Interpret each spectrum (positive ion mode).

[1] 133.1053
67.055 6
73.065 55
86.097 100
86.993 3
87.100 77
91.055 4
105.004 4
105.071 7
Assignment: Ion C6H14NO2+, likely [M+H]+ of C6H13NO2; structure open. Class: Carboxylic acids and derivatives. The selected precursor is its M+1 isotope peak. Estimated probability 0.92. The spectrum may be mixed. RT = 3.2 min CE 35.

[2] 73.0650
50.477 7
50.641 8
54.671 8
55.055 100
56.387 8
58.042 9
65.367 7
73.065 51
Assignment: Ion C4H9O+, likely [M+H]+ of C4H8O; structure open. Estimated probability 0.96. RT = 3.2 min CE 35.
Annotated peaks: 73.065 = precursor; 55.055 = C4H7+ (loss of H2O)
Candidates for C4H8O [M+H]+, with the chance of each: Butanone, CCC(C)=O, p=16%; 2-methylpropanal, CC(C)C=O, p=13%; Tetrahydrofuran, C1CCOC1, p=7%; 3-Buten-1-ol, C=CCCO, p=6%; Cyclobutanol, OC1CCC1, p=3%; something else, p=55%

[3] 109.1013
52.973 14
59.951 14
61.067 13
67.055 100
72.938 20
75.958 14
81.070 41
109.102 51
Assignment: Composition C8H13+; not identified further. This scan alone may not settle the call. Estimated probability 0.96. RT = 3.2 min CE 35.
Annotated peaks: 109.102 = precursor; 81.070 = C6H9+ (loss of C2H4); 67.055 = C5H7+ (loss of C3H6)

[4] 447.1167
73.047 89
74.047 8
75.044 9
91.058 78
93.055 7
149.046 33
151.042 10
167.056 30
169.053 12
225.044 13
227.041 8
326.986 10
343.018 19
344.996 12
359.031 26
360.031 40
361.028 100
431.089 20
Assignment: Low-mass fragments fit 149.046 C5H9O5+, 93.055 C3H9O3+, 75.044 C3H7O2+. RT = 3.2 min CE 35.

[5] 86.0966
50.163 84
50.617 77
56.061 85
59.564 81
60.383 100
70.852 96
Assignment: Tentative composition C5H12N+. May be an in-source fragment. Much of the strong signal is not assigned to this ion. RT = 3.3 min CE 35.

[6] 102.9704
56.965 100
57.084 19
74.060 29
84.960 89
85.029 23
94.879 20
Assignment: Likely inorganic or metal-containing ion. This scan alone may not settle the call. Estimated probability 0.78. RT = 3.2 min CE 35.

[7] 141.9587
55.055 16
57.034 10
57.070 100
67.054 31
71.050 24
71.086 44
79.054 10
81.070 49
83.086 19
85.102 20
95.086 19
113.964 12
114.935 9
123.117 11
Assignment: Precursor loses CO to 113.964. RT = 3.2 min CE 35.

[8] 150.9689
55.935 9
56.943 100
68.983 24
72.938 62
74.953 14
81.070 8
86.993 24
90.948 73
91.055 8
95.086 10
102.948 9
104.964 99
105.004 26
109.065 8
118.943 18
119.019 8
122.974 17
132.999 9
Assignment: Likely iron adduct ion: FeC2H7O4+. Estimated probability 0.97. The spectrum may be mixed. RT = 3.3 min CE 35.

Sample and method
Organism or sample type: Vibrio cholerae
Acquired on: Thermo Fusion Orbitrap
Study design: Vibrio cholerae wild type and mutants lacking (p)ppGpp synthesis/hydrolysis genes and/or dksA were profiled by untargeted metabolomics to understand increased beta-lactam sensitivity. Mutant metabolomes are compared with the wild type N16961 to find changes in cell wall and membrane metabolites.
Run details: material: bacterial cells; strain: N16961 background; genotype: wild type; method: rp pos
Study: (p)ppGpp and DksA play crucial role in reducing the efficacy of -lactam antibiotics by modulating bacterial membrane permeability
